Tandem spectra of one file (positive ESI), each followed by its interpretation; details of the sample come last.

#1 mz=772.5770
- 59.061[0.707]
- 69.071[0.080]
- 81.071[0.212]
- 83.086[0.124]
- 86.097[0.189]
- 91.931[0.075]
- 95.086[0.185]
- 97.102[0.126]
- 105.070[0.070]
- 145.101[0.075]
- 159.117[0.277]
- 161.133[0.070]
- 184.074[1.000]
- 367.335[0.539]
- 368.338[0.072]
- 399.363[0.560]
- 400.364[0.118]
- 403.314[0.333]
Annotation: Fragments with one fitting formula: 145.101 C11H13+, 97.102 C7H13+, 95.086 C7H11+, 86.097 C5H12N+, 83.086 C6H11+, 81.071 C6H9+, 69.071 C5H9+, 59.061 C2H7N2+. No confident formula. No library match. It comes off at 16.0 min.

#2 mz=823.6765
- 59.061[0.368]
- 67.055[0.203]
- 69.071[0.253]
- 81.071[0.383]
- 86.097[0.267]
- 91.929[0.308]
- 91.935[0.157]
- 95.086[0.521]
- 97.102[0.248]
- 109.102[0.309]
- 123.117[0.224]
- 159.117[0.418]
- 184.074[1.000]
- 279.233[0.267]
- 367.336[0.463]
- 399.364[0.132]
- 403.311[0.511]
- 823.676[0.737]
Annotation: Fragments with one fitting formula: 123.117 C9H15+, 109.102 C8H13+, 97.102 C7H13+, 95.086 C7H11+, 86.097 C5H12N+, 81.071 C6H9+, 69.071 C5H9+, 59.061 C2H7N2+. No confident formula. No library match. It comes off at 16.0 min.

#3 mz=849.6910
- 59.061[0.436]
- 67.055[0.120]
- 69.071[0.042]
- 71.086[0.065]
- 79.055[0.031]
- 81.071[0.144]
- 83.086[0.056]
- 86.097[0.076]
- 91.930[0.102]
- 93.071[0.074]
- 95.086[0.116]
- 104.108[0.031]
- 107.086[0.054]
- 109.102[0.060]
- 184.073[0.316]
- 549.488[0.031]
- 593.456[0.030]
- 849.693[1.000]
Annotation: Fragments with one fitting formula: 109.102 C8H13+, 95.086 C7H11+, 93.071 C7H9+, 86.097 C5H12N+, 81.071 C6H9+, 71.086 C5H11+, 67.055 C5H7+, 59.061 C2H7N2+. No confident formula. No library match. It comes off at 16.0 min.

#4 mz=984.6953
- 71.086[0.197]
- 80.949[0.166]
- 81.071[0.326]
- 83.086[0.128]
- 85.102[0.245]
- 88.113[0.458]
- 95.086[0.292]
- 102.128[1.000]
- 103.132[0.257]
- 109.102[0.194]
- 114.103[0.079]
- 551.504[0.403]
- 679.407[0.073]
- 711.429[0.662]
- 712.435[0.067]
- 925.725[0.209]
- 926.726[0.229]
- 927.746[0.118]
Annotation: Fragments with one fitting formula: 109.102 C8H13+, 102.128 C6H16N+, 95.086 C7H11+, 88.113 C5H14N+, 85.102 C6H13+, 83.086 C6H11+, 81.071 C6H9+, 71.086 C5H11+. No confident formula. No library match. It comes off at 16.0 min.

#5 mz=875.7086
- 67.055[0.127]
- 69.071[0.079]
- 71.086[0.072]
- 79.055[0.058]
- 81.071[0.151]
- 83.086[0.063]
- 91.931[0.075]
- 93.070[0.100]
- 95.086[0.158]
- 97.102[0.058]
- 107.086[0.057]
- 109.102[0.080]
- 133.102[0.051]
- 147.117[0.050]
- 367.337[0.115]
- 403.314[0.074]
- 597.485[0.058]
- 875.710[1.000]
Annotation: Ion formula probably C55H96NaO6+. It comes off at 16.0 min.

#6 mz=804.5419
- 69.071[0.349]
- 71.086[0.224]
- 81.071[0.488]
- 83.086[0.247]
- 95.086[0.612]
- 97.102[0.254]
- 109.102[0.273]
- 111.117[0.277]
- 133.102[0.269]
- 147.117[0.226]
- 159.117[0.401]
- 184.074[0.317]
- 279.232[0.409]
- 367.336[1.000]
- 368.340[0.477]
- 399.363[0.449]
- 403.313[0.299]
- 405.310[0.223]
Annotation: Fragments with one fitting formula: 133.102 C10H13+, 111.117 C8H15+, 109.102 C8H13+, 97.102 C7H13+, 95.086 C7H11+, 83.086 C6H11+, 81.071 C6H9+, 69.071 C5H9+. No confident formula. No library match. It comes off at 16.1 min.

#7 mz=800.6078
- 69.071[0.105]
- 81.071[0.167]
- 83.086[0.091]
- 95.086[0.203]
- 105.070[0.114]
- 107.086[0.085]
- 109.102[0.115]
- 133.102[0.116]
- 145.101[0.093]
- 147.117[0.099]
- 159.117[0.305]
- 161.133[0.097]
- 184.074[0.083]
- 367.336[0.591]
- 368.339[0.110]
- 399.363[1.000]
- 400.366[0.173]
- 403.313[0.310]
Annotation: Fragments with one fitting formula: 145.101 C11H13+, 133.102 C10H13+, 109.102 C8H13+, 105.070 C8H9+, 95.086 C7H11+, 83.086 C6H11+, 81.071 C6H9+, 69.071 C5H9+. No confident formula. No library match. It comes off at 16.2 min.

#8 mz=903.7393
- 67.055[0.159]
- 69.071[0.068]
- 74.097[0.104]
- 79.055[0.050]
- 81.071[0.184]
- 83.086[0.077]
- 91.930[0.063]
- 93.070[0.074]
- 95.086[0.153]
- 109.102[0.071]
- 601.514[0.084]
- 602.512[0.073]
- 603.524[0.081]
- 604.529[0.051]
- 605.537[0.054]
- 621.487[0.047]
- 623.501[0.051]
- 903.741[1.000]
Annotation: Main product ions: 109.102 C8H13+, 95.086 C7H11+, 93.070 C7H9+, 83.086 C6H11+, 81.071 C6H9+, 67.055 C5H7+. Likely formula C57H100O6 ([M+Na]+, ion C57H100NaO6+). It comes off at 16.2 min.

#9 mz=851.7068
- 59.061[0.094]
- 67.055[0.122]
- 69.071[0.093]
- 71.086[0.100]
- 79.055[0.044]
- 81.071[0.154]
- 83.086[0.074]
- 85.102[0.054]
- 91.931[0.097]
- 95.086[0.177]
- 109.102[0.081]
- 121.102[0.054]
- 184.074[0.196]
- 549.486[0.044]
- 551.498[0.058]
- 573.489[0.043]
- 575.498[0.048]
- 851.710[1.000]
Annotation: Fragments with one fitting formula: 109.102 C8H13+, 95.086 C7H11+, 83.086 C6H11+, 81.071 C6H9+, 71.086 C5H11+, 69.071 C5H9+, 67.055 C5H7+, 59.061 C2H7N2+. No confident formula. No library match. It comes off at 16.3 min.

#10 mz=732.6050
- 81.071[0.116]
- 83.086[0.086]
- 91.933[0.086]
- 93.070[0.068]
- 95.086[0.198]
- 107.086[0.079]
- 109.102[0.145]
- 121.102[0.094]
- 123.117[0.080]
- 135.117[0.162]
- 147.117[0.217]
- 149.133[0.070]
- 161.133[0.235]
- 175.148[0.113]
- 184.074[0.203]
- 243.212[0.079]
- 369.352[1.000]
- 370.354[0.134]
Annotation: Fragments with one fitting formula: 123.117 C9H15+, 121.102 C9H13+, 109.102 C8H13+, 107.086 C8H11+, 95.086 C7H11+, 93.070 C7H9+, 83.086 C6H11+, 81.071 C6H9+. No confident formula. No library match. It comes off at 16.3 min.

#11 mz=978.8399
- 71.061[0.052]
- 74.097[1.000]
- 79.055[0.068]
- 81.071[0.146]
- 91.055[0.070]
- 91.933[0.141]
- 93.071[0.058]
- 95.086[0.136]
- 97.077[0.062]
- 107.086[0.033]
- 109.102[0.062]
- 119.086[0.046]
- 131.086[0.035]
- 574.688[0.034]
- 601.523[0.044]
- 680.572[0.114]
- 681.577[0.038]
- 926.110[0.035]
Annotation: Fragments with one fitting formula: 109.102 C8H13+, 97.077 C5H9N2+, 95.086 C7H11+, 93.071 C7H9+, 91.055 C7H7+, 81.071 C6H9+, 79.055 C6H7+, 74.097 C4H12N+. No confident formula. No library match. It comes off at 16.3 min.

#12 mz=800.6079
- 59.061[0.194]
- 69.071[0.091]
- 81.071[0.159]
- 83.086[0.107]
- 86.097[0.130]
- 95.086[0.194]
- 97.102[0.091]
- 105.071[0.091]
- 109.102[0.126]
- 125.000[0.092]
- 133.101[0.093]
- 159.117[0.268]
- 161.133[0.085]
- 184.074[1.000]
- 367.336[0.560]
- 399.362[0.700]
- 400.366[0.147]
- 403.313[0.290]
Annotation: Fragments with one fitting formula: 133.101 C10H13+, 109.102 C8H13+, 95.086 C7H11+, 86.097 C5H12N+, 83.086 C6H11+, 81.071 C6H9+, 69.071 C5H9+, 59.061 C2H7N2+. No confident formula. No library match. It comes off at 16.3 min.

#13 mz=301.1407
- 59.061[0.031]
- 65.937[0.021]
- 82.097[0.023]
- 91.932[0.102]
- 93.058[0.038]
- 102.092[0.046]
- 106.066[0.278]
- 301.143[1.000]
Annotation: Fragments with one fitting formula: 106.066 C7H8N+, 59.061 C2H7N2+. No confident formula. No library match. It comes off at 16.4 min.

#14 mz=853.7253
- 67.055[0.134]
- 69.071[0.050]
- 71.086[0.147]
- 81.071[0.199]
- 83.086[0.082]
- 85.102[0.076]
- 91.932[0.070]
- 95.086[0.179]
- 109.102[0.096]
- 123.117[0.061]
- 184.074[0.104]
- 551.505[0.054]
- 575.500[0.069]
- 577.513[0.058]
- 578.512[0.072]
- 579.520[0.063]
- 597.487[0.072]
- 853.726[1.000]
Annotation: Fragments with one fitting formula: 109.102 C8H13+, 95.086 C7H11+, 85.102 C6H13+, 83.086 C6H11+, 81.071 C6H9+, 71.086 C5H11+, 69.071 C5H9+, 67.055 C5H7+. No confident formula. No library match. It comes off at 16.6 min.

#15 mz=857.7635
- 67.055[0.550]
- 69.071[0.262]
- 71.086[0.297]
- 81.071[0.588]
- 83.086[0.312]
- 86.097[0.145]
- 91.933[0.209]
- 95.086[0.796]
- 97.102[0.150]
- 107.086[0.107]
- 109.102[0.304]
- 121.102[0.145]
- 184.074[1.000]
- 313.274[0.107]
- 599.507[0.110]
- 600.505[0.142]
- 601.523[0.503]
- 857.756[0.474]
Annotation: Fragments with one fitting formula: 109.102 C8H13+, 97.102 C7H13+, 95.086 C7H11+, 83.086 C6H11+, 81.071 C6H9+, 71.086 C5H11+, 69.071 C5H9+, 67.055 C5H7+. No confident formula. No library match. It comes off at 16.6 min.

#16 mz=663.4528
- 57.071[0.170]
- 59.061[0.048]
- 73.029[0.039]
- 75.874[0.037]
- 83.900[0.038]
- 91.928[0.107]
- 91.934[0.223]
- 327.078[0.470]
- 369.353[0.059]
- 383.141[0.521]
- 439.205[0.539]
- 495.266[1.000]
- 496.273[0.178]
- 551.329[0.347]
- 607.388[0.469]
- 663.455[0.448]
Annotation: Fragment formulas: 495.266 C30H40O4P+, 439.205 C26H32O4P+. [M+H]+ of C42H63O4P; probably Tris(2,4-di-tert-butylphenyl)phosphate, CC(C)(C)c1ccc(OP(=O)(Oc2ccc(C(C)(C)C)cc2C(C)(C)C)Oc2ccc(C(C)(C)C)cc2C(C)(C)C)c(C(C)(C)C)c1 or a near isomer. Class: Organic phosphoric acids and derivatives. It comes off at 16.8 min.
Candidates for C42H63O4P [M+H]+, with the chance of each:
Tris(2,4-di-tert-butylphenyl)phosphate, CC(C)(C)c1ccc(OP(=O)(Oc2ccc(C(C)(C)C)cc2C(C)(C)C)Oc2ccc(C(C)(C)C)cc2C(C)(C)C)c(C(C)(C)C)c1 (0.30)
tris(3,5-ditert-butylphenyl) phosphate, CC(C)(C)c1cc(OP(=O)(Oc2cc(C(C)(C)C)cc(C(C)(C)C)c2)Oc2cc(C(C)(C)C)cc(C(C)(C)C)c2)cc(C(C)(C)C)c1 (0.05)
tris[2-(2,4,4-trimethylpentan-2-yl)phenyl] phosphate, CC(C)(C)CC(C)(C)c1ccccc1OP(=O)(Oc1ccccc1C(C)(C)CC(C)(C)C)Oc1ccccc1C(C)(C)CC(C)(C)C (0.05)
something else (0.60)

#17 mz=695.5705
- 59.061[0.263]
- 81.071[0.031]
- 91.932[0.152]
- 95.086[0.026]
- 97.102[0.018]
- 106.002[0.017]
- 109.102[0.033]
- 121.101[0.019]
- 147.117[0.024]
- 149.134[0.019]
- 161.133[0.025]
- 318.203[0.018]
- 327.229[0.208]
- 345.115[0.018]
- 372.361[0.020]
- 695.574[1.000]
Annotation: Main product ions: 327.229 C20H32NaO2+, 109.102 C8H13+, 95.086 C7H11+, 81.071 C6H9+. Ion formula probably C47H76NaO2+. It comes off at 16.8 min.

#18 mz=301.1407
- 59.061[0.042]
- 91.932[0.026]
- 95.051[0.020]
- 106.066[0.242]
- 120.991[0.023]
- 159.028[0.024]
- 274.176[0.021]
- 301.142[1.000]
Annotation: Ion formula probably C16H22NaO4+. This scan alone may not settle the call. It comes off at 16.9 min.

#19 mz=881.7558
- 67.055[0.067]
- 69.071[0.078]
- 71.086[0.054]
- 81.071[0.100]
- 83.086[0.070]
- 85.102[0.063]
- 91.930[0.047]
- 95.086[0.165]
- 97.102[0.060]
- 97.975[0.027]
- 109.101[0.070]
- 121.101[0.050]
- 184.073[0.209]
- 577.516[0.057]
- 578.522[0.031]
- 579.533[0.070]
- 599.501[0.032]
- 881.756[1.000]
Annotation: Fragments with one fitting formula: 109.101 C8H13+, 97.102 C7H13+, 95.086 C7H11+, 85.102 C6H13+, 83.086 C6H11+, 81.071 C6H9+, 69.071 C5H9+, 67.055 C5H7+. No confident formula. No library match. It comes off at 16.9 min.

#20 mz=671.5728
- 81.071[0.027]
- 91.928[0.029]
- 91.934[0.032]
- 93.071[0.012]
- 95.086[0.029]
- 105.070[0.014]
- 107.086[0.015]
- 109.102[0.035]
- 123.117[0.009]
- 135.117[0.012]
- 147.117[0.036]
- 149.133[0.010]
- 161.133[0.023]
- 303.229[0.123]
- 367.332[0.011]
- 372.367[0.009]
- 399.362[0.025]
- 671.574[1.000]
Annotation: Main product ions: 303.229 C18H32NaO2+, 161.133 C12H17+, 147.117 C11H15+, 109.102 C8H13+, 95.086 C7H11+, 81.071 C6H9+. Probably CE 18:2, C45H76O2, as [M+Na]+. It comes off at 17.0 min.

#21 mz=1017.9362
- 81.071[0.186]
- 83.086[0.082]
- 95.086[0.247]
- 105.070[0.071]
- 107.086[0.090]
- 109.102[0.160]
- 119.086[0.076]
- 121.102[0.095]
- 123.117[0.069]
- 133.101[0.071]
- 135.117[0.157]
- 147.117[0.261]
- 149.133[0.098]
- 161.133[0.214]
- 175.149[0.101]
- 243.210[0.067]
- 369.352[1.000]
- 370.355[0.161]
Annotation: Fragments with one fitting formula: 135.117 C10H15+, 121.102 C9H13+, 119.086 C9H11+, 109.102 C8H13+, 107.086 C8H11+, 95.086 C7H11+, 83.086 C6H11+, 81.071 C6H9+. No confident formula. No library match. It comes off at 17.1 min.

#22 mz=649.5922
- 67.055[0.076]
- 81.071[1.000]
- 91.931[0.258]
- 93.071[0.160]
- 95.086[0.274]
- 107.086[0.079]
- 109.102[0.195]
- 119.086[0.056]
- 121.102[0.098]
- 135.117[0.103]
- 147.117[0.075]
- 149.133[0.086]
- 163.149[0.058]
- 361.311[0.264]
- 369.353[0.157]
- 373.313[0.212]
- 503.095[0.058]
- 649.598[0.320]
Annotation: Peaks explained: 95.086 C7H11+, 81.071 C6H9+. Probably CE 18:2, C45H76O2, as [M+H]+. It comes off at 17.1 min.

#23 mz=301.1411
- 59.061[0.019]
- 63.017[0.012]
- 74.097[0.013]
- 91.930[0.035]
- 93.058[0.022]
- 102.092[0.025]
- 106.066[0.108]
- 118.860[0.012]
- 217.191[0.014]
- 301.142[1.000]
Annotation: Ion formula probably C16H22NaO4+. This scan alone may not settle the call. It comes off at 17.1 min.

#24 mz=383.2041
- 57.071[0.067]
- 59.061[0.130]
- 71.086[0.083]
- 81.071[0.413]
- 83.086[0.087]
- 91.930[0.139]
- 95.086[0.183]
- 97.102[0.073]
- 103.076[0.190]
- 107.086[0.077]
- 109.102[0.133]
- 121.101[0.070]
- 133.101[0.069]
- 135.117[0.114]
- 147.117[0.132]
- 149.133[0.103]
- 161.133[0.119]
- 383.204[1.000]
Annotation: Peaks explained: 103.076 C5H11O2+, 95.086 C7H11+, 81.071 C6H9+. Likely Tributyl citrate, CCCCOC(=O)CC(O)(CC(=O)OCCCC)C(=O)OCCCC (C18H32O7, [M+Na]+). It comes off at 17.2 min.
Candidates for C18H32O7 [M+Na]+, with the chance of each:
Tributyl citrate, CCCCOC(=O)CC(O)(CC(=O)OCCCC)C(=O)OCCCC (0.75)
something else (0.25)

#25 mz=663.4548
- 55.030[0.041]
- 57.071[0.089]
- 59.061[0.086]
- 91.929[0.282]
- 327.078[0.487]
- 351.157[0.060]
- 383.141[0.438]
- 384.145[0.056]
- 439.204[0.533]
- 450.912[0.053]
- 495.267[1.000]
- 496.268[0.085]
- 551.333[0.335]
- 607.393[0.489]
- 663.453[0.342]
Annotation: Precursor loses C4H8 to 607.393. Fragments: 495.267 C30H40O4P+, 439.204 C26H32O4P+. [M+H]+ of C42H63O4P; probably Tris(2,4-di-tert-butylphenyl)phosphate, CC(C)(C)c1ccc(OP(=O)(Oc2ccc(C(C)(C)C)cc2C(C)(C)C)Oc2ccc(C(C)(C)C)cc2C(C)(C)C)c(C(C)(C)C)c1 or a near isomer. Class: Organic phosphoric acids and derivatives. It comes off at 17.2 min.
Candidates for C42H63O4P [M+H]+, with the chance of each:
Tris(2,4-di-tert-butylphenyl)phosphate, CC(C)(C)c1ccc(OP(=O)(Oc2ccc(C(C)(C)C)cc2C(C)(C)C)Oc2ccc(C(C)(C)C)cc2C(C)(C)C)c(C(C)(C)C)c1 (0.44)
something else (0.56)

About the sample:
Sample origin: Homo sapiens
MS platform: Q-Exactive
Preparation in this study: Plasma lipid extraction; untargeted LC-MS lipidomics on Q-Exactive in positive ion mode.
Material: plasma
Clinical group: early-stage lung cancer
Method: positive mode LC-MS, Q-Exactive
Project: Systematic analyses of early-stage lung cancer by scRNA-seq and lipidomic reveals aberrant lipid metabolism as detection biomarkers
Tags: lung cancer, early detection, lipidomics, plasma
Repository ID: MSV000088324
